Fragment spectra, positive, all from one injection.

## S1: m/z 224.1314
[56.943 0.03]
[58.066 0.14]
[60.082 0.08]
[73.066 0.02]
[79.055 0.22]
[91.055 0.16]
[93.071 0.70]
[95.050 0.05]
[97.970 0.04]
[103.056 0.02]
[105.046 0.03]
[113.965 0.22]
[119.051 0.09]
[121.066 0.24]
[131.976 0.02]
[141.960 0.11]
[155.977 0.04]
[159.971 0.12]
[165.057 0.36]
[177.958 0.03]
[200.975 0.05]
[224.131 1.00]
Neutral losses: C3H9N to 165.057. Small ions: 60.082 C3H10N+, 58.066 C3H8N+. Retention 6.6 min.

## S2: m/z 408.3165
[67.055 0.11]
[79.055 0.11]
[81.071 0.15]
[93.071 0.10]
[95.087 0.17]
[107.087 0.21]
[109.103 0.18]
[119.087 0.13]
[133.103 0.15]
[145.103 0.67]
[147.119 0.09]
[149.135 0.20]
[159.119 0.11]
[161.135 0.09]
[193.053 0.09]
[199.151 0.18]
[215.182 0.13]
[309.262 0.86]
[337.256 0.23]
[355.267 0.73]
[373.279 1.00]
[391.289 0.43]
Neutral losses: NH3 to 391.289, H2O + NH3 to 373.279. Small ions: 95.087 C7H11+, 81.071 C6H9+, 79.055 C6H7+, 67.055 C5H7+. Tentative formulas, best first: C21H46NO4S+, score 0.08. Retention 6.6 min.

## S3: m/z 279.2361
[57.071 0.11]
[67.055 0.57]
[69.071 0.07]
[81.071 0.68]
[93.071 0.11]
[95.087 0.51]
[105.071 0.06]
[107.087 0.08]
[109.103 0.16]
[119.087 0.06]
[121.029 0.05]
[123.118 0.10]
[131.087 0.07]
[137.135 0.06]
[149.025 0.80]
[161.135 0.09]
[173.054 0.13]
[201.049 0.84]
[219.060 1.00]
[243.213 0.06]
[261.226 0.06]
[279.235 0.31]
Small ions: 69.071 C5H9+, 67.055 C5H7+, 57.071 C4H9+. Retention 6.6 min.

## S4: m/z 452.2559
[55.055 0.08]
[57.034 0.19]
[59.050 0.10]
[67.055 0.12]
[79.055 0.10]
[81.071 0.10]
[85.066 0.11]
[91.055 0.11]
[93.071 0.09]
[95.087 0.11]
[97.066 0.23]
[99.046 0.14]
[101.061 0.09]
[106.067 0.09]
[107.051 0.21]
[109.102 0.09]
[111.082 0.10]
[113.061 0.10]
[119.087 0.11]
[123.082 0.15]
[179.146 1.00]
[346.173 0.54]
Small ions: 109.102 C8H13+, 97.066 C6H9O+, 93.071 C7H9+, 91.055 C7H7+, 85.066 C5H9O+, 81.071 C6H9+, 79.055 C6H7+, 67.055 C5H7+, 59.050 C3H7O+, 57.034 C3H5O+, 55.055 C4H7+. Retention 6.6 min.

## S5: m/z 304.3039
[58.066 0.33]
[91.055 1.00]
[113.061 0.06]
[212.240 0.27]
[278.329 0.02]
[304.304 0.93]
Small ions: 91.055 C7H7+, 58.066 C3H8N+. Retention 6.7 min.

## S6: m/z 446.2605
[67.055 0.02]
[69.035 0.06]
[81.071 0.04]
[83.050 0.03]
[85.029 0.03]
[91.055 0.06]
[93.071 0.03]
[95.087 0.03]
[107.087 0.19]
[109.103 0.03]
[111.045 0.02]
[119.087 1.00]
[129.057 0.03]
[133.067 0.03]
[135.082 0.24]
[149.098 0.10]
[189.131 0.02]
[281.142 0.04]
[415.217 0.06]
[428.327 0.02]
Small ions: 107.087 C8H11+, 91.055 C7H7+, 69.035 C4H5O+. Retention 6.8 min.

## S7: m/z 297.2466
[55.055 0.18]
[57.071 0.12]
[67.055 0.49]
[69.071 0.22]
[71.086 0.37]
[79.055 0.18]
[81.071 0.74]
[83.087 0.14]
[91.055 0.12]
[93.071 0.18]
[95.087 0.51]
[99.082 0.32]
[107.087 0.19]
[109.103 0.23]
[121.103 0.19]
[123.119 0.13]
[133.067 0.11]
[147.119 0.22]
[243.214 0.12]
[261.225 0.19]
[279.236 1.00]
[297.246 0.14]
Neutral losses: H2O to 279.236, 2 H2O to 261.225, 3 H2O to 243.214. Small ions: 95.087 C7H11+, 91.055 C7H7+, 83.087 C6H11+, 81.071 C6H9+, 79.055 C6H7+, 71.086 C5H11+, 69.071 C5H9+, 67.055 C5H7+, 57.071 C4H9+, 55.055 C4H7+. Retention 6.8 min.

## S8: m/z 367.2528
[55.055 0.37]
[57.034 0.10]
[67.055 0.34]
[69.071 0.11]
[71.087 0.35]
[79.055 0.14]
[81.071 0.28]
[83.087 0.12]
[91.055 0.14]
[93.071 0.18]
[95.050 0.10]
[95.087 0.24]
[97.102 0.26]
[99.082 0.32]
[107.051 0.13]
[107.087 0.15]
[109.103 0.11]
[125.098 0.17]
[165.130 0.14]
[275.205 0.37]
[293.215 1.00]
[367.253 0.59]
Small ions: 107.087 C8H11+, 99.082 C6H11O+, 97.102 C7H13+, 95.087 C7H11+, 95.050 C6H7O+, 93.071 C7H9+, 91.055 C7H7+, 83.087 C6H11+, 81.071 C6H9+, 79.055 C6H7+, 71.087 C5H11+, 69.071 C5H9+, 67.055 C5H7+, 57.034 C3H5O+, 55.055 C4H7+. Tentative formulas, best first: C18H39O5S+, score 0.24. Retention 6.8 min.

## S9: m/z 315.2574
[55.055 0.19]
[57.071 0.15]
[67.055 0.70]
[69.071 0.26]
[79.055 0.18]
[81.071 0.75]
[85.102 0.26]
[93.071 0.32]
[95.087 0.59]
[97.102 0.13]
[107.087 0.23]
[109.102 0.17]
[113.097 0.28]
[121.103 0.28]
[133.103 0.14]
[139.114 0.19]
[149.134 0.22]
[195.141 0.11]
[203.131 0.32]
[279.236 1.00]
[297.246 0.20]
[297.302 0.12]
Neutral losses: H2O to 297.246, 2 H2O to 279.236. Small ions: 113.097 C7H13O+, 109.102 C8H13+, 97.102 C7H13+, 95.087 C7H11+, 93.071 C7H9+, 85.102 C6H13+, 81.071 C6H9+, 79.055 C6H7+, 69.071 C5H9+, 67.055 C5H7+, 57.071 C4H9+, 55.055 C4H7+. Retention 6.9 min.

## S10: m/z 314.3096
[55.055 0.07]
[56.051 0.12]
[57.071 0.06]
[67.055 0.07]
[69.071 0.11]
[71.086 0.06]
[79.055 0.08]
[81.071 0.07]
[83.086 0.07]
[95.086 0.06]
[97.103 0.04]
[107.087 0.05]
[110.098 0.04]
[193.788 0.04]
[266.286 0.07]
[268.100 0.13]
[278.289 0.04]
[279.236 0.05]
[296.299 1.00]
Neutral losses: H2O to 296.299. Small ions: 107.087 C8H11+, 95.086 C7H11+, 83.086 C6H11+, 81.071 C6H9+, 79.055 C6H7+, 71.086 C5H11+, 69.071 C5H9+, 67.055 C5H7+, 57.071 C4H9+, 56.051 C3H6N+, 55.055 C4H7+. Retention 6.9 min.

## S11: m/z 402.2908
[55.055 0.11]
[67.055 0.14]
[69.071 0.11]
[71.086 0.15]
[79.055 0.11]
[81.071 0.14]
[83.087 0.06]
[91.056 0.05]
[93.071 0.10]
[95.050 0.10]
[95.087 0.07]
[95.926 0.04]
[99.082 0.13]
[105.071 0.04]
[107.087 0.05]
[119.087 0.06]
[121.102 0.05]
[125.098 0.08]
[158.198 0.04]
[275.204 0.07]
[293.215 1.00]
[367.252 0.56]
Neutral losses: H2O + NH3 to 367.252. Small ions: 121.102 C9H13+, 119.087 C9H11+, 99.082 C6H11O+, 95.087 C7H11+, 95.050 C6H7O+, 93.071 C7H9+, 83.087 C6H11+, 81.071 C6H9+, 79.055 C6H7+, 71.086 C5H11+, 69.071 C5H9+, 67.055 C5H7+, 55.055 C4H7+. Retention 6.9 min.

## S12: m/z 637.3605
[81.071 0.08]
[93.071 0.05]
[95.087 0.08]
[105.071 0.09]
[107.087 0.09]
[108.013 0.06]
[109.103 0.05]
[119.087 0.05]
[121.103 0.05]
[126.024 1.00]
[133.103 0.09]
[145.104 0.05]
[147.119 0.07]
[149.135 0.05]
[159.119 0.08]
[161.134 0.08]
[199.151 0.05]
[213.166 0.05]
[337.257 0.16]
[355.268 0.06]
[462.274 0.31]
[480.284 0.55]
Small ions: 121.103 C9H13+, 105.071 C8H9+, 95.087 C7H11+, 93.071 C7H9+, 81.071 C6H9+. Retention 6.9 min.

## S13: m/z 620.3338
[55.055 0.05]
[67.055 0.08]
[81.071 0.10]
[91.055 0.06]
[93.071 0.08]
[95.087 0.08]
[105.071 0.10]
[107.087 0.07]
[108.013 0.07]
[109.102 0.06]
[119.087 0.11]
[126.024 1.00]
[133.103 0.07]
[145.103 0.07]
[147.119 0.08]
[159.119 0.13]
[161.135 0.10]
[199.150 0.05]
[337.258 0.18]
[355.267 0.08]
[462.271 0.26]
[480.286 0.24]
Small ions: 109.102 C8H13+, 107.087 C8H11+, 105.071 C8H9+, 95.087 C7H11+, 93.071 C7H9+, 91.055 C7H7+, 81.071 C6H9+, 67.055 C5H7+, 55.055 C4H7+. Retention 6.9 min.

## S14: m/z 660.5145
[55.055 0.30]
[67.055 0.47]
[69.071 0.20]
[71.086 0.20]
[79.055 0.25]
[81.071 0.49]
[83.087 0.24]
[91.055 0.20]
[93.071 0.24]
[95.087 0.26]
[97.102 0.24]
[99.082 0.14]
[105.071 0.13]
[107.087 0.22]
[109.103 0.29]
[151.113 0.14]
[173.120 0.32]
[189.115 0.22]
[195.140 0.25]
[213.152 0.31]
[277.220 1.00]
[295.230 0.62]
Small ions: 109.103 C8H13+, 107.087 C8H11+, 105.071 C8H9+, 99.082 C6H11O+, 97.102 C7H13+, 95.087 C7H11+, 93.071 C7H9+, 91.055 C7H7+, 83.087 C6H11+, 81.071 C6H9+, 79.055 C6H7+, 71.086 C5H11+, 69.071 C5H9+, 67.055 C5H7+, 55.055 C4H7+. Retention 7.0 min.

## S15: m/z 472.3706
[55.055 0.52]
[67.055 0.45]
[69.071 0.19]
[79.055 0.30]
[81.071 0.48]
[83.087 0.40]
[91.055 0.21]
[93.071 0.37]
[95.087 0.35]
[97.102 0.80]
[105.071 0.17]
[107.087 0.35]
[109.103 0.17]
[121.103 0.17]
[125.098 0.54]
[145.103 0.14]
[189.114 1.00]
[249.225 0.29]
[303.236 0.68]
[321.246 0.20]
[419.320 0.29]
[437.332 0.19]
Neutral losses: H2O + NH3 to 437.332. Small ions: 105.071 C8H9+, 97.102 C7H13+, 93.071 C7H9+, 91.055 C7H7+, 83.087 C6H11+, 81.071 C6H9+, 79.055 C6H7+, 69.071 C5H9+, 67.055 C5H7+, 55.055 C4H7+. Retention 7.0 min.

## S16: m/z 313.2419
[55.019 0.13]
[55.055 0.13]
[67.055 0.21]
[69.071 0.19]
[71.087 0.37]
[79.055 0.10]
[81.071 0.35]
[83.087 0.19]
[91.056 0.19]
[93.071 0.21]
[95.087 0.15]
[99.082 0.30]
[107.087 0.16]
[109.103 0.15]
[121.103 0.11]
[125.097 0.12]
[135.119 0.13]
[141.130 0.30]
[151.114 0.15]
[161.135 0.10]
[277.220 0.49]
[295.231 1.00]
Neutral losses: H2O to 295.231, 2 H2O to 277.220. Small ions: 107.087 C8H11+, 99.082 C6H11O+, 95.087 C7H11+, 93.071 C7H9+, 91.056 C7H7+, 83.087 C6H11+, 81.071 C6H9+, 79.055 C6H7+, 71.087 C5H11+, 69.071 C5H9+, 67.055 C5H7+, 55.055 C4H7+, 55.019 C3H3O+. Retention 7.0 min.

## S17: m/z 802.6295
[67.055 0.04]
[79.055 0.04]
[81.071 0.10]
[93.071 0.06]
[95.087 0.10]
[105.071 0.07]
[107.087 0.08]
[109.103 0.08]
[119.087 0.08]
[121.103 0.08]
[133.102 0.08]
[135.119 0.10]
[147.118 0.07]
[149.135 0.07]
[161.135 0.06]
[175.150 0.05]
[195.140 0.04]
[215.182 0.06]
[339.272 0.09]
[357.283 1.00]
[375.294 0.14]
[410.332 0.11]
Small ions: 147.118 C11H15+, 133.102 C10H13+, 109.103 C8H13+, 107.087 C8H11+, 105.071 C8H9+, 95.087 C7H11+, 93.071 C7H9+, 81.071 C6H9+. Retention 7.0 min.

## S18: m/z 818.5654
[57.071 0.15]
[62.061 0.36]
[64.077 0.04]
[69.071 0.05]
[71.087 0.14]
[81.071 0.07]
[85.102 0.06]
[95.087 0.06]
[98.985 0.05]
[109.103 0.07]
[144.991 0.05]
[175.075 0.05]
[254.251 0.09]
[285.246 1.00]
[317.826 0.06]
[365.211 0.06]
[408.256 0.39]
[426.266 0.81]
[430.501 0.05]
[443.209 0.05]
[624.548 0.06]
Small ions: 85.102 C6H13+, 81.071 C6H9+, 71.087 C5H11+, 69.071 C5H9+, 62.061 C2H8NO+, 57.071 C4H9+. Retention 7.0 min.

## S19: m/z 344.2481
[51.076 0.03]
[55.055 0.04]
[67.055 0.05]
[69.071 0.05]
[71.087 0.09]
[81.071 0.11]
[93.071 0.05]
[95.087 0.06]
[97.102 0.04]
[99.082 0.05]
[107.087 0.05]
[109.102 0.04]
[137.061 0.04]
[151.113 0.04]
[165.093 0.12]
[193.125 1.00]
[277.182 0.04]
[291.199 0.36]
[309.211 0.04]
Small ions: 99.082 C6H11O+, 95.087 C7H11+, 81.071 C6H9+, 71.087 C5H11+. Retention 7.1 min.

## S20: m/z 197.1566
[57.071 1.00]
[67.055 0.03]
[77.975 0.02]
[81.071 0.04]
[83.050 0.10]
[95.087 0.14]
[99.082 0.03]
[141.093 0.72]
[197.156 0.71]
Neutral losses: C4H8 to 141.093. Small ions: 95.087 C7H11+, 83.050 C5H7O+, 57.071 C4H9+. Retention 7.1 min.

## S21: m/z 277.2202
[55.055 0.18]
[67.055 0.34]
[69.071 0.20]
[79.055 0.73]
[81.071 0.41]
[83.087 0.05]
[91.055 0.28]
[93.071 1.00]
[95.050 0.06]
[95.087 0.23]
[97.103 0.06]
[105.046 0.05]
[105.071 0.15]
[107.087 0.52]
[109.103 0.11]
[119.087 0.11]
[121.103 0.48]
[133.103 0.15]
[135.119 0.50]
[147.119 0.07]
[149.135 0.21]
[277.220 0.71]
Small ions: 69.071 C5H9+, 67.055 C5H7+, 55.055 C4H7+. Tentative formulas, best first: C15H33O2S+, score 0.18. Retention 7.1 min.

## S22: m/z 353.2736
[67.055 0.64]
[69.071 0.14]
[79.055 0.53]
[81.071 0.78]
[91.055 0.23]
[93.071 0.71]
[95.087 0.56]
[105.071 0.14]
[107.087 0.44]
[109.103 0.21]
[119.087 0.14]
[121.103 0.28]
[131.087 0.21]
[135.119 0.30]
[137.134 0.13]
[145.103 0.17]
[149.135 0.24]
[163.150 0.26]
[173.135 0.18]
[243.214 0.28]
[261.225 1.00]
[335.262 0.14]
Neutral losses: H2O to 335.262. Small ions: 105.071 C8H9+, 95.087 C7H11+, 93.071 C7H9+, 91.055 C7H7+, 81.071 C6H9+, 79.055 C6H7+, 69.071 C5H9+, 67.055 C5H7+. Retention 7.2 min.

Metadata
Source: Mus musculus
Mass spectrometer: Q Exactive
Title: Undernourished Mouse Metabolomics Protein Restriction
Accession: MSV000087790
